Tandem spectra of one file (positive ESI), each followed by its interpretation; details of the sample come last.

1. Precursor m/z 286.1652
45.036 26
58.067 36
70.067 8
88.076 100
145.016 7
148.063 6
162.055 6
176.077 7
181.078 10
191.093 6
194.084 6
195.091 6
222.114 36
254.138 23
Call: Losses from the precursor: CH4O to 254.138. Fragments with one fitting formula: 88.076 C4H10NO+. RT = 126 s

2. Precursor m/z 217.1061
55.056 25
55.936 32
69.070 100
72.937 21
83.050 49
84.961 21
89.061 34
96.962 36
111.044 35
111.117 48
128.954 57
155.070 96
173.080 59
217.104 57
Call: Tentatively Azimexon, CC(C)(N1CC1C#N)N1CC1C(N)=O (C9H14N4O, [M+Na]+). RT = 53 s

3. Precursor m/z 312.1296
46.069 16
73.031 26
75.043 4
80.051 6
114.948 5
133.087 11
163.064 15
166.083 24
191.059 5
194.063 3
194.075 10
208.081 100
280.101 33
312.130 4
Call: Fragments with one fitting formula: 80.051 C5H6N+. Ranked ion formulas (unconfirmed): C15H22NO4S+, score 0.12. RT = 62 s

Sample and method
Source given for the study: unidentified soil organisms
Acquired on: TripleTOF 5600
Material: soil
Method: positive mode, TripleTOF 5600
Data set: Nitrogen deposition soil samples
Tags: untargeted soil metabolomics
